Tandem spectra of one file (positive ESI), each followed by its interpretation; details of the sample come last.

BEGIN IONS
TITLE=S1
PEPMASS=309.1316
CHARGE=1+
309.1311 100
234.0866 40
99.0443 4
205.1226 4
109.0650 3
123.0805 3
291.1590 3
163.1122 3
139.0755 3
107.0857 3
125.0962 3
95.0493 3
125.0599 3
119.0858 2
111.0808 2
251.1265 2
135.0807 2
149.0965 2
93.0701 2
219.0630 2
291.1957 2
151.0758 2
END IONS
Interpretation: Tentatively COc1cc(CCCO)cc(OC)c1OC(CO)CO (C14H22O6, [M+Na]+). Class: Benzene and substituted derivatives. tR 159 s.
Peaks: 93.0701 C7H9+ | 95.0493 C6H7O+ | 99.0443 C5H7O2+ | 107.0857 C8H11+ | 109.0650 C7H9O+ | 111.0808 C7H11O+ | 119.0858 C9H11+ | 123.0805 C8H11O+ | 125.0599 C7H9O2+ | 125.0962 C8H13O+ | 135.0807 C9H11O+ | 139.0755 C8H11O2+ | 149.0965 C10H13O+ | 151.0758 C9H11O2+ | 163.1122 C11H15O+ | 205.1226 C13H17O2+ | 219.0630 C10H12NaO4+ (loss of C4H10O2) | 234.0866 C11H15NaO4+• | 251.1265 C12H20NaO4+ (loss of C2H2O2) | 309.1311 C14H22NaO6+ precursor
Structure candidates for C14H22O6 [M+Na]+, most likely first: 52% COc1cc(CCCO)cc(OC)c1OC(CO)CO | 48% something else

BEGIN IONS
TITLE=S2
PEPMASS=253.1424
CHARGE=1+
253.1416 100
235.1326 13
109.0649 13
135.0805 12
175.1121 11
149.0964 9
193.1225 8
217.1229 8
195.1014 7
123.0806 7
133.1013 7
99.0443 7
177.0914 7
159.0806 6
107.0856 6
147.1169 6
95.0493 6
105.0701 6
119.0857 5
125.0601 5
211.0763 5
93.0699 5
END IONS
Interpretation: Best ion formula, uncertain: C12H22NaO4+. This spectrum alone may not be enough to confirm it. tR 157 s.
Peaks: 93.0699 C7H9+ | 95.0493 C6H7O+ | 99.0443 C5H7O2+ | 105.0701 C8H9+ | 107.0856 C8H11+ | 109.0649 C7H9O+ | 119.0857 C9H11+ | 123.0806 C8H11O+ | 125.0601 C7H9O2+ | 133.1013 C10H13+ | 135.0805 C9H11O+ | 147.1169 C11H15+ | 149.0964 C10H13O+ | 175.1121 C12H15O+ (loss of H7NaO3) | 193.1225 C12H17O2+ (loss of H5NaO2) | 253.1416 C12H22NaO4+ precursor

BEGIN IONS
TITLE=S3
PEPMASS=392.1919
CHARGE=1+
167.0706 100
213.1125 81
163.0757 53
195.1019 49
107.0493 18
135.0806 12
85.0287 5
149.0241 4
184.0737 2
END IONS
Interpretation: [M+NH4]+ of C17H26O9; a weak lead is Dihydrosyringin, COc1cc(CCCO)cc(OC)c1OC1OC(CO)C(O)C(O)C1O or something close to it. Class: Organooxygen compounds. tR 128 s.
Peaks: 85.0287 C4H5O2+ | 107.0493 C7H7O+ | 135.0806 C9H11O+ | 163.0757 C10H11O2+ | 167.0706 C9H11O3+ | 195.1019 C11H15O3+ | 213.1125 C11H17O4+
Structure candidates for C17H26O9 [M+NH4]+, most likely first: 61% Dihydrosyringin, COc1cc(CCCO)cc(OC)c1OC1OC(CO)C(O)C(O)C1O | 39% something else

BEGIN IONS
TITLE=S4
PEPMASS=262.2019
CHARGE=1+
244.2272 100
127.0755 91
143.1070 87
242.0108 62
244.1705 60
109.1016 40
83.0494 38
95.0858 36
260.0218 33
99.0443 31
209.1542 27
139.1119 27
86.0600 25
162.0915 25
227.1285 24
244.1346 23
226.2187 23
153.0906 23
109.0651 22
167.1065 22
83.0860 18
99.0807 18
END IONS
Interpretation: Best ion formula, uncertain: C13H28NO4+. This scan alone may not settle the call. tR 155 s.
Peaks: 83.0494 C5H7O+ | 83.0860 C6H11+ | 86.0600 C4H8NO+ | 95.0858 C7H11+ | 99.0443 C5H7O2+ | 99.0807 C6H11O+ | 109.0651 C7H9O+ | 109.1016 C8H13+ | 127.0755 C7H11O2+ | 139.1119 C9H15O+ | 143.1070 C8H15O2+ | 167.1065 C10H15O2+ (loss of C3H13NO2) | 209.1542 C13H21O2+ (loss of 2 H2O + NH3)

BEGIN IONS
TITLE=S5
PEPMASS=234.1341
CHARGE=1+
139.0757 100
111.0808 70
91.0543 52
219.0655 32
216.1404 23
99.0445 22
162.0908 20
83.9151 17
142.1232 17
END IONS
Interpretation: Best ion formula, uncertain: C10H20NO5+. tR 131 s.
Peaks: 91.0543 C7H7+ | 99.0445 C5H7O2+ | 111.0808 C7H11O+ | 139.0757 C8H11O2+ (loss of C2H9NO3) | 162.0908 C10H12NO+ (loss of H8O4)

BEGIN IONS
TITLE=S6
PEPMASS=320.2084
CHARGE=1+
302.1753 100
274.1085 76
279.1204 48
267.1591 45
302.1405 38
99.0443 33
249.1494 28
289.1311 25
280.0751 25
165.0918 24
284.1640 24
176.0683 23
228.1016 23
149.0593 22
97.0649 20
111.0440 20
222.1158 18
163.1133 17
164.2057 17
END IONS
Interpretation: Small ions: 111.0440 C6H7O2+, 99.0443 C5H7O2+, 97.0649 C6H9O+. Formula: undetermined. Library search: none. tR 142 s.

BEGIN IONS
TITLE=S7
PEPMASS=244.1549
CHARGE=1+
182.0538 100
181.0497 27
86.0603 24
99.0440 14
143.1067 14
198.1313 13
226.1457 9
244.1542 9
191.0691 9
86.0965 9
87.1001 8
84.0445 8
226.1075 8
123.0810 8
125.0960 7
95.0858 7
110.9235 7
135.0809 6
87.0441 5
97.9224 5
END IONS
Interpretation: Best ion formula, uncertain: C12H22NO4+. Another ion of the same compound would help confirm this. Much of the strong signal is not assigned to this ion. tR 126 s.

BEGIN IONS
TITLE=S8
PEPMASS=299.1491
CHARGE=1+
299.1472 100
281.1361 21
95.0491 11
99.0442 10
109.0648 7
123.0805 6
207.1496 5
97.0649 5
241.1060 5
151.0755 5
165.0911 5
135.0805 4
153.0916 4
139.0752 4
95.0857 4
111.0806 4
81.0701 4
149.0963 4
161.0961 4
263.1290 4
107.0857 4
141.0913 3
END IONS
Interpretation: Best ion formula, uncertain: C13H24NaO6+. tR 142 s.
Peaks: 81.0701 C6H9+ | 95.0491 C6H7O+ | 95.0857 C7H11+ | 97.0649 C6H9O+ | 99.0442 C5H7O2+ | 107.0857 C8H11+ | 109.0648 C7H9O+ | 111.0806 C7H11O+ | 123.0805 C8H11O+ | 135.0805 C9H11O+ | 139.0752 C8H11O2+ | 141.0913 C8H13O2+ | 149.0963 C10H13O+ | 151.0755 C9H11O2+ | 153.0916 C9H13O2+ | 161.0961 C11H13O+ | 165.0911 C10H13O2+ | 241.1060 C10H18NaO5+ (loss of C3H6O) | 281.1361 C13H22NaO5+ (loss of H2O) | 299.1472 C13H24NaO6+ precursor

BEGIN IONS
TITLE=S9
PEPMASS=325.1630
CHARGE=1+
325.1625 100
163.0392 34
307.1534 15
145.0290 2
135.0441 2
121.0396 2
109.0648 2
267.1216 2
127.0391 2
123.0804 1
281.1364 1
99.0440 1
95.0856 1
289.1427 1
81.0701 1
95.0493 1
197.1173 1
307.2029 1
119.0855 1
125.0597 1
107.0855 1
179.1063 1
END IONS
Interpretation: Best ion formula, uncertain: C15H26NaO6+. This scan alone may not settle the call. tR 138 s.
Peaks: 109.0648 C7H9O+ | 123.0804 C8H11O+ | 127.0391 C6H7O3+ | 135.0441 C8H7O2+ | 145.0290 C9H5O2+ | 163.0392 C9H7O3+ | 267.1216 C12H20NaO5+ (loss of C3H6O) | 281.1364 C13H22NaO5+ (loss of C2H4O) | 325.1625 C15H26NaO6+ precursor

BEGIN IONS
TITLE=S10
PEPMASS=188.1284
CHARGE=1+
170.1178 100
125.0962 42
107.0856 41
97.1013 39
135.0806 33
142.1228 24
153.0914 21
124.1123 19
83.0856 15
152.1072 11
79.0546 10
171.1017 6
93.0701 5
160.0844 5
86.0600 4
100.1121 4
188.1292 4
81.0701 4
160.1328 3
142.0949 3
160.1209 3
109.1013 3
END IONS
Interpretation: Tentatively 9-amino-9-oxononanoic acid, NC(=O)CCCCCCCC(=O)O (C9H17NO3, [M+H]+). Class: Fatty Acyls. tR 149 s.
Peaks: 79.0546 C6H7+ | 83.0856 C6H11+ | 86.0600 C4H8NO+ | 93.0701 C7H9+ (loss of C2H9NO3) | 97.1013 C7H13+ (loss of C2H5NO3) | 100.1121 C6H14N+ (loss of C3H4O3) | 107.0856 C8H11+ (loss of CH7NO3) | 124.1123 C8H14N+ (loss of CH2O2 + H2O) | 125.0962 C8H13O+ (loss of CH5NO2) | 135.0806 C9H11O+ (loss of 2 H2O + NH3) | 142.1228 C8H16NO+ (loss of CH2O2) | 152.1072 C9H14NO+ (loss of 2 H2O) | 153.0914 C9H13O2+ (loss of H2O + NH3) | 170.1178 C9H16NO2+ (loss of H2O) | 171.1017 C9H15O3+ (loss of NH3) | 188.1292 C9H18NO3+ precursor
Structure candidates for C9H17NO3 [M+H]+, most likely first: 53% 9-amino-9-oxononanoic acid, NC(=O)CCCCCCCC(=O)O | 7% 8-amino-7-oxononanoic acid, CC(N)C(=O)CCCCCC(=O)O | 5% 8-amino-2-methyl-8-oxooctanoic acid, CC(CCCCCC(N)=O)C(=O)O | 35% something else

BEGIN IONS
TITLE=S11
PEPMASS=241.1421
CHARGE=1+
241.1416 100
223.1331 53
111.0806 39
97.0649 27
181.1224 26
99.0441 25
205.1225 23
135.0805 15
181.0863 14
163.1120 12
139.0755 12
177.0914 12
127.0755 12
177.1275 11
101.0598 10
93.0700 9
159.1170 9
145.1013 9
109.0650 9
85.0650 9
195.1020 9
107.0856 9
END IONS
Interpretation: Best ion formula, uncertain: C11H22NaO4+. Another ion of the same compound would help confirm this. tR 140 s.
Peaks: 85.0650 C5H9O+ | 93.0700 C7H9+ | 97.0649 C6H9O+ | 99.0441 C5H7O2+ | 101.0598 C5H9O2+ | 107.0856 C8H11+ | 109.0650 C7H9O+ | 111.0806 C7H11O+ | 127.0755 C7H11O2+ | 135.0805 C9H11O+ | 139.0755 C8H11O2+ | 145.1013 C11H13+ (loss of H9NaO4) | 163.1120 C11H15O+ (loss of H7NaO3) | 181.1224 C11H17O2+ (loss of H5NaO2) | 241.1416 C11H22NaO4+ precursor

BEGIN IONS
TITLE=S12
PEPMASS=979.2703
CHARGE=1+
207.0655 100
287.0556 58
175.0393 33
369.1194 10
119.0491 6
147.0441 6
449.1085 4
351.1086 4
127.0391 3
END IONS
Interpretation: [M+H]+ of C44H50O25; a weak lead is COc1cc(C=CC(=O)OC2C(OC3C(Oc4c(-c5ccc(O)cc5)oc5cc(OC6OC(CO)C(O)C(O)C6O)cc(O)c5c4=O)OC(CO)C(O)C3O)OC(CO)C(O)C2O)cc(OC)c1O or something close to it. Class: Flavonoids. tR 145 s.
Peaks: 119.0491 C8H7O+ | 147.0441 C9H7O2+ | 175.0393 C10H7O3+ | 207.0655 C11H11O4+ | 287.0556 C15H11O6+ | 351.1086 C17H19O8+ | 369.1194 C17H21O9+ | 449.1085 C21H21O11+
Structure candidates for C44H50O25 [M+H]+, most likely first: 10% COc1cc(C=CC(=O)OC2C(OC3C(Oc4c(-c5ccc(O)cc5)oc5cc(OC6OC(CO)C(O)C(O)C6O)cc(O)c5c4=O)OC(CO)C(O)C3O)OC(CO)C(O)C2O)cc(OC)c1O | 10% COc1cc(C=CC(=O)OC2C(Oc3c(-c4ccc(O)cc4)oc4cc(OC5OC(CO)C(O)C(O)C5OC5OC(CO)C(O)C(O)C5O)cc(O)c4c3=O)OC(CO)C(O)C2O)cc(OC)c1O | 4% COc1cc(C=CC(=O)OCC2OC(OC3C(Oc4c(-c5ccc(O)cc5)oc5cc(OC6OC(CO)C(O)C(O)C6O)cc(O)c5c4=O)OC(CO)C(O)C3O)C(O)C(O)C2O)cc(OC)c1O | 76% something else

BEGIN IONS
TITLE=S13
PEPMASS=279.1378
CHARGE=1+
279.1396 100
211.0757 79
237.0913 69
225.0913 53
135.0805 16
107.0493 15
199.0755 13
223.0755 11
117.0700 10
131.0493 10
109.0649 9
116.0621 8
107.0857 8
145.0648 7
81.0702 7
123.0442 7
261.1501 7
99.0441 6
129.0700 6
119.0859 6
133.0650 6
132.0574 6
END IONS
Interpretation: C19H19O2+; most likely C19H18O2 as [M+H]+. No structure assigned. tR 165 s.
Peaks: 81.0702 C6H9+ | 99.0441 C5H7O2+ | 107.0493 C7H7O+ | 107.0857 C8H11+ | 109.0649 C7H9O+ | 117.0700 C9H9+ | 119.0859 C9H11+ | 123.0442 C7H7O2+ | 129.0700 C10H9+ | 131.0493 C9H7O+ | 133.0650 C9H9O+ | 135.0805 C9H11O+ | 145.0648 C10H9O+ | 199.0755 C13H11O2+ (loss of C6H8) | 211.0757 C14H11O2+ (loss of C5H8) | 223.0755 C15H11O2+ (loss of C4H8) | 225.0913 C15H13O2+ (loss of C4H6) | 237.0913 C16H13O2+ (loss of C3H6) | 279.1396 C19H19O2+ precursor
Structure candidates, most likely first: 26% Oc1ccc2cc1Oc1ccc(cc1)CCC=CC=CC2 as [M+H]+ | 4% Oc1ccc2cc1Oc1ccc(cc1)CCC=CC(O)CC2 as [M+H-H2O]+ | 70% something else

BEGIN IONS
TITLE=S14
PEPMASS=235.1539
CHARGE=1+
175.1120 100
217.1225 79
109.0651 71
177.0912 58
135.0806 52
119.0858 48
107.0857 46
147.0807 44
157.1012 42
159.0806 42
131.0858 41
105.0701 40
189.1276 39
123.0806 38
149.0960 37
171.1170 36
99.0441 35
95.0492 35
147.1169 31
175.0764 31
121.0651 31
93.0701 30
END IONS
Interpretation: Composition C11H23O5+; not identified further. This scan alone may not settle the call. tR 160 s.
Peaks: 93.0701 C7H9+ | 95.0492 C6H7O+ | 99.0441 C5H7O2+ | 105.0701 C8H9+ | 107.0857 C8H11+ | 109.0651 C7H9O+ | 119.0858 C9H11+ | 121.0651 C8H9O+ | 123.0806 C8H11O+ | 131.0858 C10H11+ | 135.0806 C9H11O+ | 147.0807 C10H11O+ (loss of CH12O4) | 149.0960 C10H13O+ (loss of CH10O4)

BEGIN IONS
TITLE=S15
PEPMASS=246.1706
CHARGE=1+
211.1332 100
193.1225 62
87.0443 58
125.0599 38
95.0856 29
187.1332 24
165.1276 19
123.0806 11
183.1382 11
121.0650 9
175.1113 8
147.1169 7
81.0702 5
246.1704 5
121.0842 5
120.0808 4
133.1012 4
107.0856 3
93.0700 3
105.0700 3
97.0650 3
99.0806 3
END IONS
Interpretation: C12H24NO4+; most likely C12H20O4 as [M+NH4]+. No structure assigned. tR 168 s.
Peaks: 81.0702 C6H9+ | 87.0443 C4H7O2+ | 95.0856 C7H11+ | 121.0650 C8H9O+ | 123.0806 C8H11O+ | 125.0599 C7H9O2+ | 147.1169 C11H15+ (loss of CH9NO4) | 165.1276 C11H17O+ (loss of CH7NO3) | 175.1113 C12H15O+ (loss of H9NO3) | 183.1382 C11H19O2+ (loss of CH5NO2) | 187.1332 C10H19O3+ (loss of C2H5NO) | 193.1225 C12H17O2+ (loss of 2 H2O + NH3) | 211.1332 C12H19O3+ (loss of H2O + NH3) | 246.1704 C12H24NO4+ precursor

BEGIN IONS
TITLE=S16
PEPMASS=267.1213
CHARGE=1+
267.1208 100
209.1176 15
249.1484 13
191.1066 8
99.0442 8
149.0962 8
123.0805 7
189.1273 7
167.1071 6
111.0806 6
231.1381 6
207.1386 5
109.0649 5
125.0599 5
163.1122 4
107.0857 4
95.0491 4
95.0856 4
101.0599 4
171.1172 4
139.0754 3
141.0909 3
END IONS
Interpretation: C12H20NaO5+; most likely C12H20O5 as [M+Na]+. No structure assigned. tR 137 s.
Peaks: 95.0491 C6H7O+ | 95.0856 C7H11+ | 99.0442 C5H7O2+ | 101.0599 C5H9O2+ | 107.0857 C8H11+ | 109.0649 C7H9O+ | 111.0806 C7H11O+ | 123.0805 C8H11O+ | 125.0599 C7H9O2+ | 139.0754 C8H11O2+ | 141.0909 C8H13O2+ | 149.0962 C10H13O+ | 163.1122 C11H15O+ | 167.1071 C10H15O2+ | 191.1066 C12H15O2+ (loss of H5NaO3) | 209.1176 C12H17O3+ (loss of H3NaO2) | 267.1208 C12H20NaO5+ precursor

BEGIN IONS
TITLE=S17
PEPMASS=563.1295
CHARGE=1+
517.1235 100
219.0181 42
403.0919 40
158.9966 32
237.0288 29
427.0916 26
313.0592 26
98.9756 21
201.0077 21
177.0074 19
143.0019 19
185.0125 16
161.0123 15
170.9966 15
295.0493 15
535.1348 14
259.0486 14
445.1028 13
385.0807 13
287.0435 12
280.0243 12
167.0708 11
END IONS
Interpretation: Losses from the precursor: CO to 535.1348, CH2O2 to 517.1235. Small ions: 167.0708 C9H11O3+. Formula: undetermined. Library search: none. tR 130 s.

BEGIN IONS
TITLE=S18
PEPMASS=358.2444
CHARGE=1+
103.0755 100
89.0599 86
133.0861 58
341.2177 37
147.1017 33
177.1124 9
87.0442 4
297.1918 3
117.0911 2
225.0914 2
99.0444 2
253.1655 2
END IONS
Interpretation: Likely COCCOCCOCCOCCOCCOCCOCCO (C15H32O8, [M+NH4]+). Class: Organooxygen compounds. tR 157 s.
Peaks: 87.0442 C4H7O2+ | 89.0599 C4H9O2+ | 103.0755 C5H11O2+ (piece *CCOCCOC) | 133.0861 C6H13O3+ | 147.1017 C7H15O3+ (piece *CCOCCOCCOC) | 177.1124 C8H17O4+ | 341.2177 C15H33O8+ (loss of NH3)
Structure candidates for C15H32O8 [M+NH4]+, most likely first: 76% COCCOCCOCCOCCOCCOCCOCCO | 24% something else

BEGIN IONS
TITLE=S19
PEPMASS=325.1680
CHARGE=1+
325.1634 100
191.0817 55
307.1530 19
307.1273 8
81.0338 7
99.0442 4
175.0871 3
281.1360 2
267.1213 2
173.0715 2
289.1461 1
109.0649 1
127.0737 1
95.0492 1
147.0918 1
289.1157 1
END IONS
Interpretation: Small ions: 99.0442 C5H7O2+, 81.0338 C5H5O+. Formula: undetermined. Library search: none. tR 143 s.

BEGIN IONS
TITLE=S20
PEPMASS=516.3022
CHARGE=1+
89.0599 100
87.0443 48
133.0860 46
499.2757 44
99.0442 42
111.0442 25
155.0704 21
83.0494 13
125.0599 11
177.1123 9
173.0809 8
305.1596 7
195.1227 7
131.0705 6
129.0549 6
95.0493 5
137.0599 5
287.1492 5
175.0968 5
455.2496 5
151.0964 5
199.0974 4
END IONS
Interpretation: Best ion formula, uncertain: C22H46NO12+. tR 159 s.
Peaks: 83.0494 C5H7O+ | 87.0443 C4H7O2+ | 89.0599 C4H9O2+ | 95.0493 C6H7O+ | 99.0442 C5H7O2+ | 111.0442 C6H7O2+ | 125.0599 C7H9O2+ | 129.0549 C6H9O3+ | 131.0705 C6H11O3+ | 133.0860 C6H13O3+ | 137.0599 C8H9O2+ | 151.0964 C6H15O4+ | 155.0704 C8H11O3+ | 173.0809 C8H13O4+ | 175.0968 C8H15O4+ | 177.1123 C8H17O4+ | 195.1227 C8H19O5+ | 199.0974 C10H15O4+ | 455.2496 C20H39O11+ (loss of C2H7NO) | 499.2757 C22H43O12+ (loss of NH3)
Structure candidates for C22H42O12 [M+NH4]+, most likely first: 28% OCCOCCOCCOCCOC1COC2C(OCCOCCOCCOCCO)COC12 | 6% O=C(CCCCC(=O)OCCOCCOCCOCCO)OCCOCCOCCOCCO | 3% OCCOCCOCCOCCOCCOC1COC2C(OCCOCCOCCO)COC12 (in silico) | 63% something else

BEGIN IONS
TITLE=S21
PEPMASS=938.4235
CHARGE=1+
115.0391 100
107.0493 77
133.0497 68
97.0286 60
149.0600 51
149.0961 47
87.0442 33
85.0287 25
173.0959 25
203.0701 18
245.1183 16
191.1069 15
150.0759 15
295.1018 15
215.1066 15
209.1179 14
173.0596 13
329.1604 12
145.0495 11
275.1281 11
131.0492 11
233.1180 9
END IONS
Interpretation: Best ion formula, uncertain: C42H68NO22+. tR 154 s.
Peaks: 85.0287 C4H5O2+ | 87.0442 C4H7O2+ | 97.0286 C5H5O2+ | 107.0493 C7H7O+ | 115.0391 C5H7O3+ | 131.0492 C9H7O+ | 133.0497 C5H9O4+ | 145.0495 C6H9O4+ | 149.0600 C9H9O2+ | 149.0961 C10H13O+ | 150.0759 C5H12NO4+ | 173.0596 C11H9O2+ | 173.0959 C12H13O+ | 191.1069 C12H15O2+ | 203.0701 C12H11O3+ | 209.1179 C12H17O3+ | 215.1066 C14H15O2+ | 233.1180 C14H17O3+ | 245.1183 C15H17O3+ | 275.1281 C16H19O4+ | 295.1018 C11H19O9+ | 329.1604 C16H25O7+

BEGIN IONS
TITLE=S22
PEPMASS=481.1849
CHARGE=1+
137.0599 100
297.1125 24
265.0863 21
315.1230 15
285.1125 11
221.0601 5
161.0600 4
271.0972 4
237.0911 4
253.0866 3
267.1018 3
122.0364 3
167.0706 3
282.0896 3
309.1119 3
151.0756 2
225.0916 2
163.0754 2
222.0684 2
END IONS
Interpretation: Best ion formula, uncertain: C27H29O8+. tR 157 s.
Peaks: 137.0599 C8H9O2+ | 161.0600 C10H9O2+ | 221.0601 C15H9O2+ | 265.0863 C17H13O3+ | 285.1125 C17H17O4+ | 297.1125 C18H17O4+ | 315.1230 C18H19O5+

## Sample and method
Organism listed for the study: Homo sapiens
Mass spectrometer: Q Exactive
Preparation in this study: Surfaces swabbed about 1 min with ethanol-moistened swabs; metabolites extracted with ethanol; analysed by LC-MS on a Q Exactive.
Setting: house
Extract: ethanol
Material: surface swab
Data set: Homechem LCMS data
